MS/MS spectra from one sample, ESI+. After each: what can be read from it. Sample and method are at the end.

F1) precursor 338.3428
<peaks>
mz=338.3428 int=38 precursor
mz=321.3153 int=25 C22H41O+
mz=303.3048 int=27 C22H39+
mz=177.1640 int=12 C13H21+
mz=163.1479 int=17 C12H19+
mz=156.1386 int=12 C9H18NO+
mz=153.1274 int=8 C10H17O+
mz=149.1322 int=34 C11H17+
mz=142.1219 int=12
mz=139.1116 int=13 C9H15O+
mz=135.1170 int=37 C10H15+
mz=128.1070 int=23 C7H14NO+
mz=125.1325 int=17 C9H17+
mz=125.0964 int=16 C8H13O+
mz=123.1171 int=19 C9H15+
mz=121.1016 int=32 C9H13+
mz=114.0914 int=40 C6H12NO+
mz=111.1172 int=57 C8H15+
mz=111.0806 int=30 C7H11O+
mz=109.1014 int=37 C8H13+
mz=107.0857 int=21 C8H11+
mz=100.0760 int=27 C5H10NO+
mz=97.1017 int=91 C7H13+
mz=97.0652 int=32 C6H9O+
mz=95.0860 int=50 C7H11+
mz=93.0706 int=20 C7H9+
mz=86.0607 int=12 C4H8NO+
mz=85.1019 int=31 C6H13+
mz=83.0862 int=100 C6H11+
mz=81.0707 int=56 C6H9+
mz=79.0551 int=10 C6H7+
mz=71.0865 int=55 C5H11+
mz=69.0707 int=90 C5H9+
mz=67.0551 int=24 C5H7+
mz=57.0709 int=67 C4H9+
mz=55.0553 int=28 C4H7+
</peaks>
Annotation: Ion C22H44NO+, likely [M+H]+ of C22H43NO; structure open. tR 81.8 min.

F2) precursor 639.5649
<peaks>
mz=420.2646 int=4
mz=383.3265 int=8 C22H43N2O3+
mz=371.3254 int=2
mz=366.3000 int=7 C22H40NO3+
mz=365.3159 int=13 C22H41N2O2+
mz=352.2841 int=2
mz=351.3007 int=4
mz=347.3056 int=5 C22H39N2O+
mz=159.0763 int=3
mz=141.0658 int=3
mz=133.0972 int=4 C5H13N2O2+
mz=116.0709 int=9 C5H10NO2+
mz=115.0869 int=100 C5H11N2O+
mz=97.1016 int=2
mz=95.0862 int=2
mz=83.0862 int=3
mz=81.0707 int=2
mz=70.0660 int=35 C4H8N+
</peaks>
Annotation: Ion C38H75N2O5+, likely [M+H]+ of C38H74N2O5; structure open. tR 79.4 min.
Possible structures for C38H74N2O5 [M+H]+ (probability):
- CCCCCCCCCCCCCCCCC(=O)OC(CCCCCCCCCCCCC)CC(=O)NC(CCCN)C(=O)O (in silico): 0.08
- CCCCCCCCCCCCCCCCC(=O)OC(CCCCCCCC)CCCCCCC(=O)NC(CCCN)C(=O)O: 0.03
- CC(C)CCCCCCCCCCCCCC(=O)OC(CCCCCCCCCCC(C)C)CC(=O)NC(CCCN)C(=O)O (in silico): 0.03
- other: 0.86

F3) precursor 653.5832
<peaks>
mz=401.3378 int=2
mz=385.3418 int=3
mz=383.3272 int=11 C22H43N2O3+
mz=366.3002 int=8 C22H40NO3+
mz=365.3163 int=19 C22H41N2O2+
mz=347.3055 int=8 C22H39N2O+
mz=319.3104 int=2
mz=159.0760 int=3
mz=141.0658 int=3
mz=133.0972 int=4 C5H13N2O2+
mz=116.0709 int=8 C5H10NO2+
mz=115.0869 int=100 C5H11N2O+
mz=97.1017 int=3
mz=70.0660 int=34 C4H8N+
</peaks>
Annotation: Ion C39H77N2O5+, likely [M+H]+ of C39H76N2O5; structure open. tR 80.2 min.
Possible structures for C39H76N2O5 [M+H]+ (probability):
- CCCCCCCCCCCCCCCCC(=O)OC(CCCCCCCCCCCCCC)CC(=O)NC(CCCN)C(=O)O: 0.15
- CC(C)CCCCCCCCCCCCCC(=O)OC(CCCCCCCCCCCC(C)C)CC(=O)NC(CCCN)C(=O)O (in silico): 0.06
- CCCCCCCCCCCCCCCCC(=O)OC(CCCCCCCC)CCCCCCCC(=O)NC(CCCN)C(=O)O: 0.03
- other: 0.76

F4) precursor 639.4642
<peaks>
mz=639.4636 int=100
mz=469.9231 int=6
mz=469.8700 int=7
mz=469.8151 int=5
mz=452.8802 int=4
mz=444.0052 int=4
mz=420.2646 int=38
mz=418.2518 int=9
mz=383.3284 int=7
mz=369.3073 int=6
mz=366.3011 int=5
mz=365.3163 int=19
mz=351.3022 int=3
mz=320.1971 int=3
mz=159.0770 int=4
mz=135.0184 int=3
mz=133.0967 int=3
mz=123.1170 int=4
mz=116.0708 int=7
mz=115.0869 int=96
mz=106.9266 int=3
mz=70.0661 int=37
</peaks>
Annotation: Not annotated. tR 79.2 min.

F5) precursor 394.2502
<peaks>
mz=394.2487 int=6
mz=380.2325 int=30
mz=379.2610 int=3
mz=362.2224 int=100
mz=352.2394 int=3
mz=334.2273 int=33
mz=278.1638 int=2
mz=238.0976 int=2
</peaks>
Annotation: Formula candidates: C24H32N3O2+, score 0.58. If right, neutral C24H31N3O2, [M+H]+. Assuming C24H32N3O2+: peaks explained: 380.2325 C23H30N3O2+, 362.2224 C23H28N3O+, 334.2273 C22H28N3+. tR 79.7 min.

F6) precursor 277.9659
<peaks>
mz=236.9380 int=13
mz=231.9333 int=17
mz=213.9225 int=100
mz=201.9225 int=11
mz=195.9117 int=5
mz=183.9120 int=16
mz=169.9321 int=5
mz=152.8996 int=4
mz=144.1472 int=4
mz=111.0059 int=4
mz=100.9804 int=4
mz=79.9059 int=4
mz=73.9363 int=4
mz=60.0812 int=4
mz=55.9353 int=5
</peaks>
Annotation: Reads as inorganic or metal-containing ion. tR 89.4 min.

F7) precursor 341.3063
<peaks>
mz=341.3040 int=50 precursor
mz=123.1169 int=9 C9H15+
mz=111.1167 int=9 C8H15+
mz=109.1013 int=26 C8H13+
mz=99.1178 int=11 C7H15+
mz=97.1016 int=31 C7H13+
mz=95.0861 int=39 C7H11+
mz=91.8764 int=8
mz=85.1019 int=65 C6H13+
mz=83.0861 int=24 C6H11+
mz=81.0706 int=23 C6H9+
mz=71.0864 int=82 C5H11+
mz=69.0707 int=17 C5H9+
mz=67.0551 int=9 C5H7+
mz=57.0709 int=100 C4H9+
mz=57.0345 int=31 C3H5O+
mz=55.0553 int=16 C4H7+
</peaks>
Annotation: Likely the lipid MG 18:0 (C21H42O4, [M+H-H2O]+). tR 80.7 min.

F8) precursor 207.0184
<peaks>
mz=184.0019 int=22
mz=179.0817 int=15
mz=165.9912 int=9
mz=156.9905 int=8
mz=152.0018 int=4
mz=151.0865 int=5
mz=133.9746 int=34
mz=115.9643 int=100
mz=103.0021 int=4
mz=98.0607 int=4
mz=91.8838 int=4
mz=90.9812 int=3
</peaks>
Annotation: Reads as inorganic or metal-containing ion. This scan alone may not settle the call. tR 88.3 min.

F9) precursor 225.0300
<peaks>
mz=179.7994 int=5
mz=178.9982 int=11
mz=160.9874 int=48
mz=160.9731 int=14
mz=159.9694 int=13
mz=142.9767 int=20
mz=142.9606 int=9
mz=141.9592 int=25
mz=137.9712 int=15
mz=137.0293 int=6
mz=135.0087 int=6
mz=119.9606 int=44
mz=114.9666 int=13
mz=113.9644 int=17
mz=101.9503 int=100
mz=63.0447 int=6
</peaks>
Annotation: Reads as inorganic or metal-containing ion. tR 89.1 min.

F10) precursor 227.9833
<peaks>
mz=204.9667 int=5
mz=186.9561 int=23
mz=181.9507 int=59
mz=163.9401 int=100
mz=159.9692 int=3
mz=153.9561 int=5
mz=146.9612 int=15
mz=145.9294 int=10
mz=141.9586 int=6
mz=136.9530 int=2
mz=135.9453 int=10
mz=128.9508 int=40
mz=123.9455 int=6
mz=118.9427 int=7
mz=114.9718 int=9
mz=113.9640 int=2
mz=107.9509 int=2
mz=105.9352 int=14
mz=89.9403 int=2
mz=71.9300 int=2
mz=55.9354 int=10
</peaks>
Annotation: Reads as inorganic or metal-containing ion. tR 89.3 min.

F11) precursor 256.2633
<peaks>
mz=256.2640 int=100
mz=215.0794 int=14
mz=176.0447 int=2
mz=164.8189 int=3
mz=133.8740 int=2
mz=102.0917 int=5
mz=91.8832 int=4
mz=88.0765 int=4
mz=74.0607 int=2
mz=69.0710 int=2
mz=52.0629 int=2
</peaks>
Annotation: Ion C16H34NO+, likely [M+H]+ of C16H33NO; structure open. tR 78.5 min.

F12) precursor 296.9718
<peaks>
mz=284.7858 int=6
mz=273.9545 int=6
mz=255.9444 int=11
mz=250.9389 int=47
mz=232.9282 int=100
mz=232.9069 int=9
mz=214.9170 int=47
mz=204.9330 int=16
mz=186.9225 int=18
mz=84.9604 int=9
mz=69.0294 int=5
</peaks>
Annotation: Reads as inorganic or metal-containing ion. tR 88.5 min.

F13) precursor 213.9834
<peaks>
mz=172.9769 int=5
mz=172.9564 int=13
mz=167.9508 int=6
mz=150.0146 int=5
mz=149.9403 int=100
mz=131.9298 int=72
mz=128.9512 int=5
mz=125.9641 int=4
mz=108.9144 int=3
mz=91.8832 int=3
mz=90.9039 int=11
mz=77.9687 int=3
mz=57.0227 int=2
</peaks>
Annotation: Reads as inorganic or metal-containing ion. tR 89.2 min.

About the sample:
Sample origin: Streptomyces coelicolor
Acquired on: Diones UltiMate 3000
Study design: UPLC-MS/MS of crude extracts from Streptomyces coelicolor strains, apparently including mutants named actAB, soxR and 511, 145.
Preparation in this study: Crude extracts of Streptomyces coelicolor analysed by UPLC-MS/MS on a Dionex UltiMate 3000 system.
Data set: Streptomyces data August 2019
Tags: Streptomyces
Accession: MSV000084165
